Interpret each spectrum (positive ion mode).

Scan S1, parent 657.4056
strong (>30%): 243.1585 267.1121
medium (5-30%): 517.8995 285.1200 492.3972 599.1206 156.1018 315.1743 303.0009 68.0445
Best ion formula, uncertain: C31H61O14+. This scan alone may not settle the call. RT 7.8 min.

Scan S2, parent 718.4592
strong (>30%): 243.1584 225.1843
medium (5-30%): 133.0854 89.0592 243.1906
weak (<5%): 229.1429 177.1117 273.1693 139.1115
Likely formula C33H64O15 ([M+NH4]+, ion C33H68NO15+). RT 7.8 min.
Annotated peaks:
m/z 89.0592 C4H9O2+
m/z 225.1843 C14H25O2+
m/z 243.1584 C13H23O4+

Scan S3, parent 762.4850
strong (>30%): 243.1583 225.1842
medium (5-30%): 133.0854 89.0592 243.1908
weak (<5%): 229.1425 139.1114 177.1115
Best ion formula, uncertain: C35H72NO16+. RT 7.9 min.
Annotated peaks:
m/z 89.0592 C4H9O2+
m/z 225.1842 C14H25O2+
m/z 243.1583 C13H23O4+

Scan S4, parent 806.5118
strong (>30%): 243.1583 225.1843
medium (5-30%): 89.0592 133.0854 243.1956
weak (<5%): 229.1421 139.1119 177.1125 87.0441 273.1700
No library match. No formula scored well. Small ions: 89.0592 C4H9O2+. RT 7.9 min.

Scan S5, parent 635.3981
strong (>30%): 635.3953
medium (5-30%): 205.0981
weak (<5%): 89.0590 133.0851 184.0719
Likely formula C30H60O12 ([M+Na]+, ion C30H60NaO12+). Another ion of the same compound would help confirm this. RT 8.0 min.
Annotated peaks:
m/z 89.0590 C4H9O2+
m/z 635.3953 C30H60NaO12+ (precursor)

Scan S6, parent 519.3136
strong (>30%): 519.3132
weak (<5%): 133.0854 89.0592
Likely formula C24H48O10 ([M+Na]+, ion C24H48NaO10+). Another ion of the same compound would help confirm this. RT 8.0 min.
Annotated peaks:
m/z 89.0592 C4H9O2+
m/z 519.3132 C24H48NaO10+ (precursor)

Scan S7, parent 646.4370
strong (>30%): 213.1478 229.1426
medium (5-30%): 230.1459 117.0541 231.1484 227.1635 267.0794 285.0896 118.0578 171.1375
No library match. No formula scored well. Small ions: 171.1375 C10H19O2+, 117.0541 C5H9O3+. RT 8.0 min.

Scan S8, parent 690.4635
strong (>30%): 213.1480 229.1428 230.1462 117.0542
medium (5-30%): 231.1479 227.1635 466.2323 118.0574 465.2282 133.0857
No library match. No formula scored well. Small ions: 117.0542 C5H9O3+. RT 8.0 min.

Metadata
Source given for the study: environmental samples
Acquired on: LTQ Orbitrap Elite
Sample: site: Imperial Beach; method: LC-MS/MS positive mode, LTQ Orbitrap Elite; latitude and longitude as deposited: 32.58 N, 117.14 W; extract: PPL solid-phase extraction; setting: pier ocean water; material: seawater or river water
Title: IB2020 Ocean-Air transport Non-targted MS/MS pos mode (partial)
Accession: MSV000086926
